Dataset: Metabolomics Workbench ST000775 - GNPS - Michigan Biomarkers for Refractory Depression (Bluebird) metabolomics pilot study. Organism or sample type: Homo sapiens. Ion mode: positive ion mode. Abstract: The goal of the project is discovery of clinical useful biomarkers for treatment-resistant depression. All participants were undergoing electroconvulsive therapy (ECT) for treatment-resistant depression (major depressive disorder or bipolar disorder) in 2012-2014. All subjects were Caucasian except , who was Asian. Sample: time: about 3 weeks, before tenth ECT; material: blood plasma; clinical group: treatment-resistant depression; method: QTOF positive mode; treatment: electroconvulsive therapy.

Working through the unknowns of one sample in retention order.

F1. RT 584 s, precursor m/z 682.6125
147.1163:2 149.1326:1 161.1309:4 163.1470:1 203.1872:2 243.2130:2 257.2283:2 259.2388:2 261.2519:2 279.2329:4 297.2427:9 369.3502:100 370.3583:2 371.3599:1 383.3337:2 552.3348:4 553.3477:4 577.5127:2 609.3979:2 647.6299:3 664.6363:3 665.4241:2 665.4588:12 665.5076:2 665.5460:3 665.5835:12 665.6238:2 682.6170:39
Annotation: Ion formula probably C45H80NO3+. This scan alone may not settle the call.

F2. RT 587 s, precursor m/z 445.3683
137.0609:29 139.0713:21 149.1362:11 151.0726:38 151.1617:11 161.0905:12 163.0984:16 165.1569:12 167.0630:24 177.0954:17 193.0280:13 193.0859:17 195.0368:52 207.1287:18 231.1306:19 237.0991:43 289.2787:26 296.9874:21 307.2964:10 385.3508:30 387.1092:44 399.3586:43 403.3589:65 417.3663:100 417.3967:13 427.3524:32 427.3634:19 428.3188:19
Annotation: Mass differences fit C2H2O to 403.3589, C2H4O2 to 385.3508. By mass alone: 137.0609 C8H9O2+.

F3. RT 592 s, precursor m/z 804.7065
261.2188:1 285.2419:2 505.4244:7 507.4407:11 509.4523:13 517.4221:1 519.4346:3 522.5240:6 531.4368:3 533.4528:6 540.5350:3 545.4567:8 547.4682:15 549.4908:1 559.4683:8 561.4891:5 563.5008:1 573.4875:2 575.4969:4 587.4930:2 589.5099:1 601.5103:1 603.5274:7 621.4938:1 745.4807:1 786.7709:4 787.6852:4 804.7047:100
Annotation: The ion is C50H94NO6+. Confidence 0.98.
Assigned peaks: 804.7047 precursor; 787.6852 C50H91O6+ (NH3 lost); 603.5274 C38H69NO4+•; 587.4930 C37H65NO4+•; 573.4875 C37H65O4+; 561.4891 C36H65O4+; 549.4908 C35H65O4+; 545.4567 C35H61O4+; 540.5350 C34H70NO3+; 522.5240 C34H68NO2+; 507.4407 C32H59O4+; 505.4244 C32H57O4+; 285.2419 C17H33O3+

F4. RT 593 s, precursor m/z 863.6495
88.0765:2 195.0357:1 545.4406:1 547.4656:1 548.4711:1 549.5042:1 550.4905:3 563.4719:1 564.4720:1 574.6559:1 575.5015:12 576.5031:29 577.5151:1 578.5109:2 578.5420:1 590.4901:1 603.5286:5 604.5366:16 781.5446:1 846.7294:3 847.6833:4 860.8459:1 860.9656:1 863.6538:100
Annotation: Ion formula probably C53H92KO6+.
Assigned peaks: 863.6538 precursor; 604.5366 C41H73K+•; 603.5286 C41H72K+; 577.5151 C39H70K+; 576.5031 C39H69K+•; 550.4905 C37H67K+•; 547.4656 C37H64K+

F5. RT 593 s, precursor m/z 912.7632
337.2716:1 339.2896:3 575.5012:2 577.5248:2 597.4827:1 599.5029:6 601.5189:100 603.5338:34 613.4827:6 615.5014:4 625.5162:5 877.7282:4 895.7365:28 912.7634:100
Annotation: Ion formula probably C57H102NO7+.
Assigned peaks: 912.7634 precursor; 895.7365 C57H99O7+ (NH3 lost); 613.4827 C39H65O5+; 603.5338 C39H71O4+; 601.5189 C39H69O4+; 599.5029 C39H67O4+

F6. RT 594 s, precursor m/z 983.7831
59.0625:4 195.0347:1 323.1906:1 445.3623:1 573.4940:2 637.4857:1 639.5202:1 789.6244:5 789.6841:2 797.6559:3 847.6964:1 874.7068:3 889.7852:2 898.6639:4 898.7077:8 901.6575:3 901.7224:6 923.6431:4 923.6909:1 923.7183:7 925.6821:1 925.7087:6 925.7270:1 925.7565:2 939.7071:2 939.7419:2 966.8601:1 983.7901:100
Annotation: Ion formula probably C63H103N2O6+. This ion alone may not settle the call. Confidence 0.58.
Assigned peaks: 983.7901 precursor; 939.7419 C62H99O6+ (CH4N2 lost); 925.7565 C61H99NO5+•; 925.7270 C61H97O6+ (C2H6N2 lost); 925.7087 C59H93N2O6+ (C4H10 lost); 923.7183 C61H95O6+ (C2H8N2 lost); 901.7224 C61H93N2O3+ (C2H10O3 lost); 898.7077 C62H92NO3+ (CH11NO3 lost); 874.7068 C60H92NO3+ (C3H11NO3 lost); 797.6559 C53H85N2O3+ (C10H18O3 lost); 789.6244 C51H83NO5+•; 639.5202 C41H69NO4+•; 637.4857 C41H65O5+; 573.4940 C40H63NO+•; 445.3623 C24H49N2O5+; 323.1906 C21H25NO2+•

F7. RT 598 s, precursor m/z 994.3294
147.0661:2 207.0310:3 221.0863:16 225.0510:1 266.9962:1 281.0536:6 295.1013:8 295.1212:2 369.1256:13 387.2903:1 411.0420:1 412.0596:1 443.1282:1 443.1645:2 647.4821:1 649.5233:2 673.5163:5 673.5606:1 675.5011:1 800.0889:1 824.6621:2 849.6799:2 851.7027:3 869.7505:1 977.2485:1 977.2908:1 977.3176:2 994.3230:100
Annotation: Reads as siloxane background ion. This scan alone may not settle the call. Confidence 0.93.

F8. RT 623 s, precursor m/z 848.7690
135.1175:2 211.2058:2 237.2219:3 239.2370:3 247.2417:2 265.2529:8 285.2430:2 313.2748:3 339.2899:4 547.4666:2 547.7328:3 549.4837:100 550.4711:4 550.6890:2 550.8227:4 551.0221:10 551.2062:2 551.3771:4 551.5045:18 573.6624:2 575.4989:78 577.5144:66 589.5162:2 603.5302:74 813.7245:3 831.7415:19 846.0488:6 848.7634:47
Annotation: Ion formula probably C53H102NO6+. This ion alone may not settle the call.

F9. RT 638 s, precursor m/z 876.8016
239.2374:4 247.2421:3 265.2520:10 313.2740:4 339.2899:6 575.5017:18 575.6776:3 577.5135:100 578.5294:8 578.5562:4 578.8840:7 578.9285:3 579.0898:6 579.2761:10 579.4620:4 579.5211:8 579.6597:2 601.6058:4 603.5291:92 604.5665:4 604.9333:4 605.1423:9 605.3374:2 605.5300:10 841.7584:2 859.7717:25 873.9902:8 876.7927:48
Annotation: Ion formula probably C55H106NO6+. This ion alone may not settle the call.

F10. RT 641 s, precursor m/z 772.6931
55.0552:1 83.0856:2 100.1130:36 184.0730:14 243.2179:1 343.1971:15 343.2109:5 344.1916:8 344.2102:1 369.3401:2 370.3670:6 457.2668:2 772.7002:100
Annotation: By mass alone: 100.1130 C6H14N+, 83.0856 C6H11+.

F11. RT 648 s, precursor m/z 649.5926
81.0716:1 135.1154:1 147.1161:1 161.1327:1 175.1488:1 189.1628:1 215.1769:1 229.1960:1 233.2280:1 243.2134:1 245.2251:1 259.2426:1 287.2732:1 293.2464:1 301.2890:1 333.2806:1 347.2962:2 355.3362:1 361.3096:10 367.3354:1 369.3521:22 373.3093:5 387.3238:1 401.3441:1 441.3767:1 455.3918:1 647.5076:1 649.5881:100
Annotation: Tentative formulas, best first: C45H77O2+ (score 0.63, explains 73%). Top candidate: [M+H]+ of C45H76O2. If C45H77O2+: main product ions: 373.3093 C25H41O2+, 369.3521 C27H45+, 361.3096 C24H41O2+, 347.2962 C23H39O2+, 301.2890 C22H37+, 229.1960 C17H25+.

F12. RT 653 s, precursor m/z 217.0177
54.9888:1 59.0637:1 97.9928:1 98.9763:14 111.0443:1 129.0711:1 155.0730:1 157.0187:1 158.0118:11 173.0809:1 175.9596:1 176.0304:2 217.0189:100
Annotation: Reads as iron adduct ion (FeC10H11NO+). Confidence 0.55.

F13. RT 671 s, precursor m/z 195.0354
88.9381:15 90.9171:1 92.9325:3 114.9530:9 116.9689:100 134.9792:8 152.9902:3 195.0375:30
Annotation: Reads as inorganic or metal-containing ion. Confidence 0.80.

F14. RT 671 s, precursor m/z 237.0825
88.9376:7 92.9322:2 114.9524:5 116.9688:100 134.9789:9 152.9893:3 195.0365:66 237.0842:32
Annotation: Reads as calcium adduct ion (CaC8H21O3S+). Confidence 0.93.

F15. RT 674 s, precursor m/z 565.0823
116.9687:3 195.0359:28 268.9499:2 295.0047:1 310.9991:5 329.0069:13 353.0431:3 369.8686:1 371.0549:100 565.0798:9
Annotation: Tentative formulas, best first: C16H27N2O16P2+ (score 0.30, explains 90%).
